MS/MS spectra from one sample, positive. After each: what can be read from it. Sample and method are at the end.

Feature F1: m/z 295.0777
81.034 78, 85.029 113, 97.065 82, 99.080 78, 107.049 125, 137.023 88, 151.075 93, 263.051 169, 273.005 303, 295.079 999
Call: Best ion formula, uncertain: C12H16NaO7+. This scan alone may not settle the call. tR 42 s.
Chance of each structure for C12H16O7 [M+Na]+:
Arbutin, OCC1OC(Oc2ccc(O)cc2)C(O)C(O)C1O, p=16%
Pyrocatechol monoglucoside, OCC1OC(Oc2ccccc2O)C(O)C(O)C1O, p=3%
something else, p=81%
Peak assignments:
295.079: C12H16NaO7+ (precursor)
263.051: C11H12NaO6+ loss of CH4O
151.075: C9H11O2+
137.023: C7H5O3+
107.049: C7H7O+
99.080: C6H11O+
97.065: C6H9O+
85.029: C4H5O2+
81.034: C5H5O+

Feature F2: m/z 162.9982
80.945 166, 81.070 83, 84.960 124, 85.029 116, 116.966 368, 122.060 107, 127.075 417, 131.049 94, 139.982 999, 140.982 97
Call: Reads as inorganic or metal-containing ion. This scan alone may not settle the call. tR 38 s.

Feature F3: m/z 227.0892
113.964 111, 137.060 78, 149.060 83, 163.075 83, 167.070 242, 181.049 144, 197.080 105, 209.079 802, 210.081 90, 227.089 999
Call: Mass differences fit H2O to 209.079, CH2O to 197.080. tR 39 s.

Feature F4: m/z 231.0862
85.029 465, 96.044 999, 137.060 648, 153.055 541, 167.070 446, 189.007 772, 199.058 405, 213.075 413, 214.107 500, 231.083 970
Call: Mass differences fit CH2O2 + H2O to 167.070, C6H10O4 to 85.029. Low-mass fragments fit 85.029 C4H5O2+. tR 32 s.

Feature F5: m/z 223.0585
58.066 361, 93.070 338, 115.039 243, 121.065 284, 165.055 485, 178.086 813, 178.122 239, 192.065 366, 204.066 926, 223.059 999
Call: Ion formula C9H12NaO5+; adduct and structure open. Another ion of the same compound would help confirm this. tR 32 s.

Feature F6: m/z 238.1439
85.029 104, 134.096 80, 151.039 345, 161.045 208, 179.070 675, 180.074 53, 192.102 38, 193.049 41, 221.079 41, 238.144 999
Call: Mass differences fit C3H9N to 179.070. Low-mass fragments fit 134.096 C9H12N+, 85.029 C4H5O2+. tR 41 s.

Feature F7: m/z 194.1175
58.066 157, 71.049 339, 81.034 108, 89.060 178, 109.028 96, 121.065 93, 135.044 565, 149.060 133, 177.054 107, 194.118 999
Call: Likely formula C11H15NO2 ([M+H]+, ion C11H16NO2+). tR 39 s.
Peak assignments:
194.118: C11H16NO2+ (precursor)
149.060: C9H9O2+ loss of C2H7N
135.044: C8H7O2+ loss of C3H9N
121.065: C8H9O+ loss of C3H7NO
109.028: C6H5O2+ loss of C5H11N
81.034: C5H5O+
71.049: C4H7O+
58.066: C3H8N+

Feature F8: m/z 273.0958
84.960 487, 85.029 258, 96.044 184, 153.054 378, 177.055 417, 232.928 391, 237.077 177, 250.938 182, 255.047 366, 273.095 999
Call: Best ion formula, uncertain: C12H17O7+. tR 42 s.
Peak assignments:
273.095: C12H17O7+ (precursor)
237.077: C12H13O5+ loss of 2 H2O
177.055: C10H9O3+ loss of C2H8O4
153.054: C8H9O3+
85.029: C4H5O2+

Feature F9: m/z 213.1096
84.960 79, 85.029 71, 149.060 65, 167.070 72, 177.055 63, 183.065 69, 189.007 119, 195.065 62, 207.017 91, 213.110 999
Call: Not annotated. tR 39 s.

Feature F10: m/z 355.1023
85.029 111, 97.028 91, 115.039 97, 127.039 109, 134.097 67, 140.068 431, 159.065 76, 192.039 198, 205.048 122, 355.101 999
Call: Best ion formula, uncertain: C16H19O9+. This scan alone may not settle the call. tR 36 s.
Chance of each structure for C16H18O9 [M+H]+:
Cc1cc(=O)c2ccc(O)c(OC3OC(CO)C(O)C(O)C3O)c2o1, p=6%
C=Cc1oc2c(O)c(OC3OC(CO)C(O)C(O)C3O)ccc2c1O, p=4%
CC=C1Oc2c(ccc(OC3OC(CO)C(O)C(O)C3O)c2O)C1=O, p=3%
something else, p=87%
Peak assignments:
355.101: C16H19O9+ (precursor)
205.048: C11H9O4+
159.065: C7H11O4+
127.039: C6H7O3+
115.039: C5H7O3+
97.028: C5H5O2+
85.029: C4H5O2+

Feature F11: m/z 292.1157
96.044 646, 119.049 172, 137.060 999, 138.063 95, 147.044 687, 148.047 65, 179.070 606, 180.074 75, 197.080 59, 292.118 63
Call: Best ion formula, uncertain: C15H18NO5+. tR 32 s.
Peak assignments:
292.118: C15H18NO5+ (precursor)
197.080: C10H13O4+ loss of C5H5NO
179.070: C10H11O3+
147.044: C9H7O2+
137.060: C8H9O2+
119.049: C8H7O+
96.044: C5H6NO+

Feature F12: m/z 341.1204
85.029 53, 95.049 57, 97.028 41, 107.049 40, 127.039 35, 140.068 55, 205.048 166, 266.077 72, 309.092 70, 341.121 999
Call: Best ion formula, uncertain: C14H22NaO8+. This scan alone may not settle the call. tR 33 s.
Peak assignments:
341.121: C14H22NaO8+ (precursor)
205.048: C9H10NaO4+
127.039: C6H7O3+
107.049: C7H7O+
97.028: C5H5O2+
95.049: C6H7O+
85.029: C4H5O2+

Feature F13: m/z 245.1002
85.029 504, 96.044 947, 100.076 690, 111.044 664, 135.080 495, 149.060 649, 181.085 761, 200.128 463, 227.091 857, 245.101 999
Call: Best ion formula, uncertain: C11H17O6+. Another ion of the same compound would help confirm this. tR 35 s.
Peak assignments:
245.101: C11H17O6+ (precursor)
227.091: C11H15O5+ loss of H2O
181.085: C10H13O3+ loss of CH2O2 + H2O
149.060: C9H9O2+ loss of C2H8O4
135.080: C9H11O+
111.044: C6H7O2+
85.029: C4H5O2+

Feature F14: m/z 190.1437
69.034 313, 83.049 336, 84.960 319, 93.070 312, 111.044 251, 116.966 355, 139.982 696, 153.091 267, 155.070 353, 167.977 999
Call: Best ion formula, uncertain: C9H20NO3+. tR 39 s.

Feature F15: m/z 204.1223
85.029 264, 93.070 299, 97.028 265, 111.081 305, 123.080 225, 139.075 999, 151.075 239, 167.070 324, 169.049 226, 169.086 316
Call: Best ion formula, uncertain: C9H18NO4+. tR 39 s.
Peak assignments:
169.086: C9H13O3+ loss of H2O + NH3
151.075: C9H11O2+ loss of 2 H2O + NH3
139.075: C8H11O2+ loss of CH7NO2
123.080: C8H11O+ loss of CH7NO3
111.081: C7H11O+ loss of C2H7NO3
97.028: C5H5O2+
93.070: C7H9+
85.029: C4H5O2+

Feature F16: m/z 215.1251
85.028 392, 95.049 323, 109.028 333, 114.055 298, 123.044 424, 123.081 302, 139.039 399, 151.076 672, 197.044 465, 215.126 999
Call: No annotation. tR 35 s.

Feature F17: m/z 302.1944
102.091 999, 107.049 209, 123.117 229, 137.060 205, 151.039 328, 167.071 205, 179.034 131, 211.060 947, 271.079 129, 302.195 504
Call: Tentatively CC1(C)CC(OC(=O)CCC(=O)O)CC(C)(C)N1CCO (C15H27NO5, [M+H]+). This scan alone may not settle the call. tR 46 s.
Chance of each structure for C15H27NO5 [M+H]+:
CC1(C)CC(OC(=O)CCC(=O)O)CC(C)(C)N1CCO, p=61%
something else, p=39%
Peak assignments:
302.195: C15H28NO5+ (precursor)
151.039: C8H7O3+
137.060: C8H9O2+
123.117: C9H15+
107.049: C7H7O+
102.091: C5H12NO+

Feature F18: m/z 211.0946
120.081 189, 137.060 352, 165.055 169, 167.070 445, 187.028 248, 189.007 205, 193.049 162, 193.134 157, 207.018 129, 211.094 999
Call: Low-mass fragments fit 120.081 C8H10N+. Often a marker: 120.081 (phenylalanine immonium); isomers are possible. tR 44 s.

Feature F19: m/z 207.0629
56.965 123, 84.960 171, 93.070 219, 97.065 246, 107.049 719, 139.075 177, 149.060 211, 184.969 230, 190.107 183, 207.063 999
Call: Low-mass fragments fit 93.070 C7H9+. tR 44 s.

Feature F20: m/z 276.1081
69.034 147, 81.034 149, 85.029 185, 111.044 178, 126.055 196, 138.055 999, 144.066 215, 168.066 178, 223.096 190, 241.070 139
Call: Best ion formula, uncertain: C11H18NO7+. tR 33 s.
Chance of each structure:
N-Acetylmuramic Acid, CC(=O)NC1C(O)OC(CO)C(O)C1OC(C)C(=O)O as [M+H-H2O]+, p=33%
C=CC(=O)OC(C(C=O)NC(C)=O)C(O)C(O)CO as [M+H]+, p=3%
something else, p=64%
Peak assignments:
241.070: C11H13O6+ loss of H2O + NH3
168.066: C8H10NO3+
144.066: C6H10NO3+
138.055: C7H8NO2+
126.055: C6H8NO2+
111.044: C6H7O2+
85.029: C4H5O2+
81.034: C5H5O+
69.034: C4H5O+

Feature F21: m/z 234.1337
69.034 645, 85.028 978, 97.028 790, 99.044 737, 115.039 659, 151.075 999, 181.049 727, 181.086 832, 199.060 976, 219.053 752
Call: Best ion formula, uncertain: C10H20NO5+. tR 33 s.
Peak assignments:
181.086: C10H13O3+ loss of 2 H2O + NH3
151.075: C9H11O2+ loss of CH9NO3
115.039: C5H7O3+
99.044: C5H7O2+
97.028: C5H5O2+
85.028: C4H5O2+
69.034: C4H5O+

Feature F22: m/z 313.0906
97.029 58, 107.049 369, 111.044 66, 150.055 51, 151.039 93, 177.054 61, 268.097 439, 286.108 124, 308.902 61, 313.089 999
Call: Best ion formula, uncertain: C12H18NaO8+. This scan alone may not settle the call. tR 44 s.

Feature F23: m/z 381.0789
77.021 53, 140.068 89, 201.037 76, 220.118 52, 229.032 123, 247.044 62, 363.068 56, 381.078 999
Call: Likely formula C15H18O10 ([M+Na]+, ion C15H18NaO10+). Another ion of the same compound would help confirm this. tR 44 s.
Peak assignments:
381.078: C15H18NaO10+ (precursor)
363.068: C15H16NaO9+ loss of H2O
229.032: C7H10NaO7+
201.037: C6H10NaO6+

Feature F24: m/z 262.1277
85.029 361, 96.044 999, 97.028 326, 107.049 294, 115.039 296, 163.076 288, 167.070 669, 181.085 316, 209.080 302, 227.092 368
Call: Best ion formula, uncertain: C11H20NO6+. This scan alone may not settle the call. tR 32 s.
Peak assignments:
227.092: C11H15O5+ loss of H2O + NH3
209.080: C11H13O4+ loss of 2 H2O + NH3
181.085: C10H13O3+ loss of CH7NO3
167.070: C9H11O3+ loss of C2H9NO3
163.076: C10H11O2+ loss of CH9NO4
115.039: C5H7O3+
107.049: C7H7O+
97.028: C5H5O2+
96.044: C5H6NO+
85.029: C4H5O2+

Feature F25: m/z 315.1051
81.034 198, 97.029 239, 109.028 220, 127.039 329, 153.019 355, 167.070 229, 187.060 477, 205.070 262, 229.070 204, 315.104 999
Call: Best ion formula, uncertain: C12H20NaO8+. This scan alone may not settle the call. tR 32 s.
Peak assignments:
315.104: C12H20NaO8+ (precursor)
229.070: C10H13O6+ loss of C2H7NaO2
205.070: C8H13O6+
187.060: C8H11O5+
167.070: C9H11O3+
153.019: C7H5O4+
127.039: C6H7O3+
109.028: C6H5O2+
97.029: C5H5O2+
81.034: C5H5O+

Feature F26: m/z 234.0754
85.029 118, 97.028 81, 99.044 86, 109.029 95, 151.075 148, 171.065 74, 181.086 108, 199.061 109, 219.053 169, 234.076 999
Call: Best ion formula, uncertain: C12H12NO4+. tR 35 s.
Peak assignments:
234.076: C12H12NO4+ (precursor)
151.075: C9H11O2+ loss of C3HNO2
109.029: C6H5O2+
99.044: C5H7O2+
97.028: C5H5O2+
85.029: C4H5O2+

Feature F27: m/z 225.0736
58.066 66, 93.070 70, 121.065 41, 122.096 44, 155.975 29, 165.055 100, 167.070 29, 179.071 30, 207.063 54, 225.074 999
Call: Best ion formula, uncertain: C9H14NaO5+. Another ion of the same compound would help confirm this. tR 43 s.
Peak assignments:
225.074: C9H14NaO5+ (precursor)
207.063: C9H12NaO4+ loss of H2O
167.070: C9H11O3+ loss of H3NaO2
165.055: C9H9O3+ loss of H5NaO2
121.065: C8H9O+
93.070: C7H9+

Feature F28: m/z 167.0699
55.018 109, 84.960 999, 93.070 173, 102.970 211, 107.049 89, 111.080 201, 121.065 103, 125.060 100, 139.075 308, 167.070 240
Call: Ion formula C9H11O3+; adduct and structure open. Some main peaks are unassigned, so the spectrum may be mixed. tR 41 s.

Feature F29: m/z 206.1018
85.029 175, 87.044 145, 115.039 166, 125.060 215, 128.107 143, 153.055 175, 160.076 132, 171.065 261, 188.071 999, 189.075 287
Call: Best ion formula, uncertain: C8H16NO5+. tR 34 s.

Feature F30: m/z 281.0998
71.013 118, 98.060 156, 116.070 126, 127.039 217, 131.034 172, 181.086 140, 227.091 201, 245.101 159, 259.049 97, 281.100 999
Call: Best ion formula, uncertain: C14H17O6+. This scan alone may not settle the call. tR 40 s.
Peak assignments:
281.100: C14H17O6+ (precursor)
227.091: C11H15O5+ loss of C3H2O
181.086: C10H13O3+
131.034: C5H7O4+
127.039: C6H7O3+
71.013: C3H3O2+

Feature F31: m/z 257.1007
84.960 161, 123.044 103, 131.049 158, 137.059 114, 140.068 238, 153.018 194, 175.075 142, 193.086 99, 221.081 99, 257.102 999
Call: Best ion formula, uncertain: C12H17O6+. tR 41 s.
Peak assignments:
257.102: C12H17O6+ (precursor)
221.081: C12H13O4+ loss of 2 H2O
193.086: C11H13O3+ loss of CH2O2 + H2O
175.075: C11H11O2+ loss of CH6O4
153.018: C7H5O4+
137.059: C8H9O2+
131.049: C9H7O+
123.044: C7H7O2+

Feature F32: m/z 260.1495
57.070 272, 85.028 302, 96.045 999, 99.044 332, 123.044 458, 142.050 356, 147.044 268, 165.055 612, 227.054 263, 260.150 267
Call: Best ion formula, uncertain: C12H22NO5+. tR 36 s.
Peak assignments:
260.150: C12H22NO5+ (precursor)
165.055: C9H9O3+ loss of C3H13NO2
147.044: C9H7O2+
142.050: C6H8NO3+
123.044: C7H7O2+
99.044: C5H7O2+
96.045: C5H6NO+
85.028: C4H5O2+
57.070: C4H9+

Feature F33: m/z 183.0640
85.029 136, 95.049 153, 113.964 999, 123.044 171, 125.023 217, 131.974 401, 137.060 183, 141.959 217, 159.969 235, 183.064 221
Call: Likely formula C9H10O4 ([M+H]+, ion C9H11O4+). Some main peaks are unassigned, so the spectrum may be mixed. tR 33 s.

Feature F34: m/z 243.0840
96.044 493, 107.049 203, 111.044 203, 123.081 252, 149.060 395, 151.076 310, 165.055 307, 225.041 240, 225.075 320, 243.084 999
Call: Mass differences fit H2O to 225.075. tR 36 s.

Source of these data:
Sample origin: Mus musculus
Instrument: Q Exactive
Preparation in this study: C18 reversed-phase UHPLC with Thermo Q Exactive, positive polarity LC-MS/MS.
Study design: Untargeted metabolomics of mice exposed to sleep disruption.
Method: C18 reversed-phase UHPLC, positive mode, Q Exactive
Strain: C57BL/6N
Treatment: sleep disruption (group not specified)
Project: ONR MouseStudy
Accession: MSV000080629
